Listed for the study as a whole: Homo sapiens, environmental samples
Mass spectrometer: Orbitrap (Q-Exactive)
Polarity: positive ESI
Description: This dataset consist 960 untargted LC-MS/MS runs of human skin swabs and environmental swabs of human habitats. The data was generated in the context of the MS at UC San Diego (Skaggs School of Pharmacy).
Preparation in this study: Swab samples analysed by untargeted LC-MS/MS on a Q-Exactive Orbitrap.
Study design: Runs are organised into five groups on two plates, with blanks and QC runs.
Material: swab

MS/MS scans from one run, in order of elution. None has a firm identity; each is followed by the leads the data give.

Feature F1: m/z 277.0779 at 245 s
strong (>30%): 165.070 [C13H9+] 277.077 [C19H14Cl+ (precursor)]
medium (5-30%): 91.055 [C7H7+] 105.070 [C8H9+] 117.070 [C9H9+] 166.073 184.133 191.085 [C15H11+ (loss of C4H3Cl)] 199.031 [C13H8Cl+ (loss of C6H6)] 233.132 241.101 [C19H13+ (loss of HCl)] 242.108 [C19H14+•]
weak (<5%): 100.040 243.112
Identity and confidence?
[M+H-H2O]+ of C19H15ClO; best candidate, uncertain: (2-Chlorophenyl)diphenylmethanol, OC(c1ccccc1)(c1ccccc1)c1ccccc1Cl. Class: Triphenyl compounds.
Structure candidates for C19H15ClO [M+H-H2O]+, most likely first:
  (2-Chlorophenyl)diphenylmethanol, OC(c1ccccc1)(c1ccccc1)c1ccccc1Cl (0.69)
  (4-chlorophenyl)-diphenylmethanol, OC(c1ccccc1)(c1ccccc1)c1ccc(Cl)cc1 (0.03)
  something else (0.28)

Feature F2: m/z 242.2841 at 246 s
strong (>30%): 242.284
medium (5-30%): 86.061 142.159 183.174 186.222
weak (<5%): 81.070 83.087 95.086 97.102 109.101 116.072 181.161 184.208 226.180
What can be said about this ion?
Ion formula C16H36N+; adduct and structure open. A better scan would help confirm this.

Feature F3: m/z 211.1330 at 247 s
strong (>30%): 81.034 [C5H5O+] 83.086 [C6H11+] 94.066 193.122 [C12H17O2+ (loss of H2O)]
medium (5-30%): 81.070 [C6H9+] 83.050 91.055 [C7H7+] 95.049 [C6H7O+] 111.081 [C7H11O+] 133.103 149.060 [C9H9O2+ (loss of C3H10O)] 157.103 175.114 211.136
Best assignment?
C12H19O3+; most likely C12H18O3 as [M+H]+. No structure assigned.

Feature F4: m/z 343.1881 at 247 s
strong (>30%): 83.086 [C6H11+] 98.984 [H4O4P+] 101.096 [C6H13O+] 143.010 [C2H8O5P+] 243.099 [C8H20O6P+]
medium (5-30%): 89.060 [C4H9O2+] 95.086 [C7H11+] 125.000 [C2H6O4P+] 187.037 [C4H12O6P+] 199.073 [C6H16O5P+] 244.102 282.242 284.258 343.185 [C14H32O7P+ (precursor)]
What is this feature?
[M+H]+ of C14H31O7P; best candidate, uncertain: bis(2-butoxyethyl) 2-hydroxyethyl phosphate, CCCCOCCOP(=O)(OCCO)OCCOCCCC. Class: Organic phosphoric acids and derivatives.
Structure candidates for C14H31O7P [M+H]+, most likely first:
  bis(2-butoxyethyl) 2-hydroxyethyl phosphate, CCCCOCCOP(=O)(OCCO)OCCOCCCC (0.61)
  CCCCOCCOCCOP(=O)(O)OCCOCCCC (in silico) (0.05)
  something else (0.34)

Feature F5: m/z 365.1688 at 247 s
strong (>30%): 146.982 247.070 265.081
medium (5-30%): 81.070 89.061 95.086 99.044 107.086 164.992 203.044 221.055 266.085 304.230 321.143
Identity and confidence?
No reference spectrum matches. No formula scored well. Small ions: 107.086 C8H11+, 99.044 C5H7O2+, 95.086 C7H11+, 81.070 C6H9+.

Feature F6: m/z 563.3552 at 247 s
strong (>30%): 89.060 125.096 [C8H13O+] 133.086
medium (5-30%): 81.071 [C6H9+] 83.087 [C6H11+] 87.044 [C4H7O2+] 95.087 [C7H11+] 97.101 [C7H13+] 107.086 [C8H11+] 123.081 [C8H11O+] 177.112 189.113 [C9H17O4+] 227.127 [C12H19O4+] 387.238 [C20H35O7+]
What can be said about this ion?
Ion formula probably C30H52NaO8+. This ion alone may not settle the call.

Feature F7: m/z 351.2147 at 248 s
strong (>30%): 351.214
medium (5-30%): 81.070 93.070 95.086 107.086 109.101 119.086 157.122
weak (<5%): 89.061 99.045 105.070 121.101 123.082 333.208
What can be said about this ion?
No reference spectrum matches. No formula scored well. Small ions: 121.101 C9H13+, 119.086 C9H11+, 109.101 C8H13+, 107.086 C8H11+, 105.070 C8H9+, 95.086 C7H11+, 93.070 C7H9+, 81.070 C6H9+.

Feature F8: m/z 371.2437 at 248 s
strong (>30%): 97.102 [C7H13+] 109.101 [C8H13+] 125.096 [C8H13O+] 343.080 371.241 [C20H35O6+ (precursor)]
medium (5-30%): 81.070 [C6H9+] 83.086 [C6H11+] 89.060 [C4H9O2+] 95.086 [C7H11+] 107.086 [C8H11+] 173.117 [C9H17O3+] 199.132 [C11H19O3+] 229.143 [C12H21O4+] 312.099
Which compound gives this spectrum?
Ion formula probably C20H35O6+. A better scan would help confirm this.

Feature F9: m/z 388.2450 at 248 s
strong (>30%): 83.086 [C6H11+] 89.060 [C4H9O2+] 143.010 [C2H8O5P+] 243.099 [C8H20O6P+] 269.211 343.187 [C14H32O7P+ (loss of C2H7N)]
medium (5-30%): 81.071 95.086 [C7H11+] 98.985 [H4O4P+] 101.096 [C6H13O+] 109.102 [C8H13+] 125.096 [C8H13O+] 199.076 299.221
Best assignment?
C16H39NO7P+; most likely C16H35O7P as [M+NH4]+. No structure assigned. A better scan would help confirm this.

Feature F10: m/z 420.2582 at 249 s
strong (>30%): 95.086 [C7H11+] 125.096 [C8H13O+] 189.112 [C9H17O4+] 213.112 [C11H17O4+] 227.127 [C12H19O4+] 385.221 [C20H33O7+ (loss of H2O + NH3)] 386.225
medium (5-30%): 83.086 [C6H11+] 97.101 [C7H13+] 109.101 [C8H13+] 175.097 [C8H15O4+] 215.128 [C11H19O4+] 229.143 [C12H21O4+] 245.138 [C12H21O5+]
Identity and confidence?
Ion formula probably C20H38NO8+.

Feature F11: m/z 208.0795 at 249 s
strong (>30%): 152.016 [C7H6NOS+ (loss of C4H8)] 208.079 [C11H14NOS+ (precursor)]
medium (5-30%): 84.960 121.065 [C8H9O+ (loss of C3H5NS)] 149.060 153.020
weak (<5%): 93.070 95.050 106.042 107.086 143.997 153.091 154.012 177.055
Best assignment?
C11H14NOS+; most likely C11H13NOS as [M+H]+. No structure assigned.

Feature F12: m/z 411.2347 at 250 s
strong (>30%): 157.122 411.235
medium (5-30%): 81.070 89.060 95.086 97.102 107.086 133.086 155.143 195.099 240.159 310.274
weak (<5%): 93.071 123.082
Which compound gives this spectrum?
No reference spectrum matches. No formula scored well. Small ions: 155.143 C10H19O+, 107.086 C8H11+, 97.102 C7H13+, 95.086 C7H11+, 89.060 C4H9O2+, 81.070 C6H9+.

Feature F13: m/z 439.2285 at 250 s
strong (>30%): 439.229 [C21H36NaO8+ (precursor)]
medium (5-30%): 81.070 [C6H9+] 89.060 [C4H9O2+] 95.086 [C7H11+] 107.086 [C8H11+] 109.102 [C8H13+] 125.096 [C8H13O+] 133.086 195.099 [C9H16NaO3+] 211.094 [C9H16NaO4+] 251.126 [C12H20NaO4+] 267.124
weak (<5%): 83.086 [C6H11+] 99.045 [C5H7O2+]
Best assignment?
C21H36NaO8+; most likely C21H36O8 as [M+Na]+. No structure assigned. A better scan would help confirm this.

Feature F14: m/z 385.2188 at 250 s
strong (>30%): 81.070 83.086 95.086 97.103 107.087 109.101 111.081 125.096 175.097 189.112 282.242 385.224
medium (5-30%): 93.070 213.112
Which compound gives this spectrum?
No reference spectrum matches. No formula scored well. Small ions: 125.096 C8H13O+, 111.081 C7H11O+, 109.101 C8H13+, 95.086 C7H11+, 93.070 C7H9+, 83.086 C6H11+, 81.070 C6H9+.

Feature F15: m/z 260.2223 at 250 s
strong (>30%): 88.076 [C4H10NO+] 106.087 [C4H12NO2+ (*N(CCO)CCO)]
medium (5-30%): 95.086 [C7H11+] 199.169 [C12H23O2+ (loss of C2H7NO)] 260.222 [C14H30NO3+ (precursor)]
weak (<5%): 81.070 [C6H9+] 85.103 93.071 105.071 107.091 149.025 200.173 226.220 242.215
Which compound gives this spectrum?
[M+H]+ of C14H29NO3, probably N,N-bis(2-hydroxyethyl)decanamide, CCCCCCCCCC(=O)N(CCO)CCO. Class: Fatty Acyls.
Structure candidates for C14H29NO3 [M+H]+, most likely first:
  N,N-bis(2-hydroxyethyl)decanamide, CCCCCCCCCC(=O)N(CCO)CCO (0.77)
  something else (0.23)

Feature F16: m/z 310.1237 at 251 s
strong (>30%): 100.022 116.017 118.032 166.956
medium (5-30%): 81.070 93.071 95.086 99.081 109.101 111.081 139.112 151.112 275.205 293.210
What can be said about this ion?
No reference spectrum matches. No formula scored well. Small ions: 111.081 C7H11O+, 109.101 C8H13+, 99.081 C6H11O+, 95.086 C7H11+, 81.070 C6H9+.

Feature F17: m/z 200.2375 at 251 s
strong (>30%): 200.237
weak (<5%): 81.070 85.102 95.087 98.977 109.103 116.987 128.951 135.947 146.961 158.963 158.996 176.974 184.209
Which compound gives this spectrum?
Ion formula C13H30N+; adduct and structure open. Possibly formed in the source.

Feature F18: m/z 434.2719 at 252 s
strong (>30%): 109.101 [C8H13+] 125.096 [C8H13O+] 189.112 [C9H17O4+] 227.127 [C12H19O4+] 229.143 [C12H21O4+] 245.138 [C12H21O5+] 399.237 [C21H35O7+ (loss of H2O + NH3)]
medium (5-30%): 83.086 [C6H11+] 89.060 [C4H9O2+] 97.101 [C7H13+] 173.117 [C9H17O3+] 228.131 230.147 400.241
Annotation?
C21H40NO8+; most likely C21H36O8 as [M+NH4]+. No structure assigned.

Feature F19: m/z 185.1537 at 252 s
strong (>30%): 83.086 [C6H11+] 93.070 [C7H9+ (loss of C4H12O2)] 107.086 [C8H11+ (loss of C3H10O2)] 149.132 [C11H17+ (loss of 2 H2O)] 167.143 [C11H19O+ (loss of H2O)]
medium (5-30%): 81.070 [C6H9+] 95.086 [C7H11+ (loss of C4H10O2)] 97.065 [C6H9O+ (loss of C5H12O)] 97.102 [C7H13+ (loss of C4H8O2)] 109.101 [C8H13+ (loss of C3H8O2)] 111.081 [C7H11O+ (loss of C4H10O)] 121.101 [C9H13+ (loss of C2H8O2)] 125.096 [C8H13O+ (loss of C3H8O)] 150.136
Identity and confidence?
[M+H]+ of C11H20O2; probably delta-Undecalactone, CCCCCCC1CCCC(=O)O1 or a near isomer. Class: Lactones.
Structure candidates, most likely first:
  delta-Undecalactone, CCCCCCC1CCCC(=O)O1 as [M+H]+ (0.12)
  3S-hydroxy-undecanoic acid, CCCCCCCCC(O)CC(=O)O as [M+H-H2O]+ (0.05)
  gamma-Undecalactone, CCCCCCCC1CCC(=O)O1 as [M+H]+ (0.05)
  CCCCCCC1(C)CCC(=O)O1 as [M+H]+ (0.04)
  something else (0.74)

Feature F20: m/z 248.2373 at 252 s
strong (>30%): 91.055 [C7H7+ benzyl/tropylium] 248.237 [C17H30N+ (precursor)]
medium (5-30%): 156.174 [C10H22N+ (loss of C7H8)]
weak (<5%): 92.058 124.087 157.178 185.048 203.059
Annotation?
[M]+ of C17H30N, probably Benzyl-dimethyl-octylammonium, CCCCCCCC[N+](C)(C)Cc1ccccc1. Class: Benzene and substituted derivatives.
Structure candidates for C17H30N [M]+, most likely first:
  Benzyl-dimethyl-octylammonium, CCCCCCCC[N+](C)(C)Cc1ccccc1 (0.75)
  something else (0.25)

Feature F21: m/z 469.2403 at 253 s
strong (>30%): 87.045 [C4H7O2+] 469.240 [C22H38NaO9+ (precursor)]
medium (5-30%): 83.086 [C6H11+] 89.060 [C4H9O2+] 95.086 [C7H11+] 97.102 [C7H13+] 125.096 [C8H13O+] 133.065 [C9H9O+] 133.086 189.114 211.094 [C9H16NaO4+] 225.109 [C10H18NaO4+] 227.128 [C12H19O4+] 281.135 [C13H22NaO5+]
Identity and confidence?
C22H38NaO9+; most likely C22H38O9 as [M+Na]+. No structure assigned. A better scan would help confirm this.

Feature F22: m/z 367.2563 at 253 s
strong (>30%): 367.256 [C18H36N2NaO4+ (precursor)]
medium (5-30%): 95.086 [C7H11+] 142.047 [C4H9NNaO3+] 309.250 [C16H34N2NaO2+ (loss of C2H2O2)]
weak (<5%): 81.070 [C6H9+] 89.060 93.070 [C7H9+] 99.044 [C5H7O2+] 107.086 [C8H11+] 109.101 [C8H13+] 125.098 155.143 [C10H19O+] 161.096 [C11H13O+] 226.216 [C14H28NO+]
Best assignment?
C18H36N2NaO4+; most likely C18H36N2O4 as [M+Na]+. No structure assigned.
Structure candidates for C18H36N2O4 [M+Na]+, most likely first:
  CCCCCCCCCCCC(=O)NCCN(CCO)CC(=O)O (0.45)
  something else (0.55)

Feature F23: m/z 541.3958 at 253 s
strong (>30%): 117.091 [C6H13O2+] 175.133 [C9H19O3+]
medium (5-30%): 89.060 [C4H9O2+] 97.065 [C6H9O+] 97.102 [C7H13+] 99.081 [C6H11O+] 115.076 [C6H11O2+] 125.096 [C8H13O+] 133.086 155.143 [C10H19O+] 189.112 [C9H17O4+] 387.237 389.103 447.348
What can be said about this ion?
[M+H]+ of C27H56O10; a weak lead is PPG (9), CC(O)COC(C)COC(C)COC(C)COC(C)COC(C)COC(C)COC(C)COC(C)CO or something close to it.
Structure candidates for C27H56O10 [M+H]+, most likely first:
  PPG (9), CC(O)COC(C)COC(C)COC(C)COC(C)COC(C)COC(C)COC(C)COC(C)CO (0.33)
  something else (0.67)

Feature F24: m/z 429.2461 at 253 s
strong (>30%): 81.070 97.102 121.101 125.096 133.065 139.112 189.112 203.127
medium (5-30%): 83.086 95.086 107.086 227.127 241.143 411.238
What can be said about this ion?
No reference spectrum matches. Tentative formulas, best first: C22H37O8+, score 0.57. If C22H37O8+: fragment formulas: 411.238 C22H35O7+, 241.143 C13H21O4+, 227.127 C12H19O4+, 203.127 C10H19O4+, 189.112 C9H17O4+, 139.112 C9H15O+, 133.065 C9H9O+, 125.096 C8H13O+, 121.101 C9H13+, 107.086 C8H11+, 97.102 C7H13+, 95.086 C7H11+, 83.086 C6H11+, 81.070 C6H9+.

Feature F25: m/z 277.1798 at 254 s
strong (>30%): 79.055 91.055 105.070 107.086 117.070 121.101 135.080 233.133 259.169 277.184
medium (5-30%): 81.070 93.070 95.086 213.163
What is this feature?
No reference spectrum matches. No formula scored well. Precursor loses H2O to 259.169, CH2O2 + H2O to 213.163. Small ions: 121.101 C9H13+, 117.070 C9H9+, 107.086 C8H11+, 105.070 C8H9+, 95.086 C7H11+, 93.070 C7H9+, 91.055 C7H7+, 81.070 C6H9+, 79.055 C6H7+.

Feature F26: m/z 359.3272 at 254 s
strong (>30%): 240.232 [C15H30NO+]
medium (5-30%): 241.235 359.327 [C20H43N2O3+ (precursor)]
weak (<5%): 95.086 109.101 120.102 160.097 183.174 226.216 242.238 256.227
What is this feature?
[M]+ of C20H43N2O3; probably CCCCCCCCCCCC(=O)NCCC[N+](C)(C)CC(O)CO or a near isomer. Class: Fatty Acyls.
Structure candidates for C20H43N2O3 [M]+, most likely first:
  CCCCCCCCCCCC(=O)NCCC[N+](C)(C)CC(O)CO (0.74)
  something else (0.26)

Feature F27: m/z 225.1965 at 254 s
strong (>30%): 100.112 [C6H14N+] 225.196 [C13H25N2O+ (precursor)]
medium (5-30%): 81.070 [C6H9+] 83.086 [C6H11+] 95.086 [C7H11+] 97.102 [C7H13+] 107.086 [C8H11+] 109.101 [C8H13+] 125.096 [C8H13O+] 143.118 [C7H15N2O+ (loss of C6H10)] 149.132 [C11H17+ (loss of C2H8N2O)] 167.143 [C11H19O+ (loss of C2H6N2)]
weak (<5%): 93.070 [C7H9+] 189.112
Best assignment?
[M+H]+ of C13H24N2O; best candidate, uncertain: Dicyclohexylurea, O=C(NC1CCCCC1)NC1CCCCC1.
Structure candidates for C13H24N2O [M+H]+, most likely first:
  Dicyclohexylurea, O=C(NC1CCCCC1)NC1CCCCC1 (0.58)
  something else (0.42)

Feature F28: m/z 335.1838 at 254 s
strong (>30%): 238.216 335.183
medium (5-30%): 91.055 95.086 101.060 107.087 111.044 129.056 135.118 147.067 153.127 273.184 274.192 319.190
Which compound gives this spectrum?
Ion formula probably C17H28NaO5+. A better scan would help confirm this.

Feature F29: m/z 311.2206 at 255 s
strong (>30%): 81.070 [C6H9+] 93.070 [C7H9+] 95.086 [C7H11+] 99.081 [C6H11O+] 107.086 [C8H11+] 109.101 [C8H13+] 119.086 [C9H11+] 121.101 [C9H13+] 139.112 [C9H15O+] 155.109 259.169 [C17H23O2+ (loss of CH8O2)] 275.200 [C18H27O2+ (loss of 2 H2O)] 277.184 293.210 [C18H29O3+ (loss of H2O)]
Identity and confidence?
Ion formula probably C18H31O4+. A better scan would help confirm this.
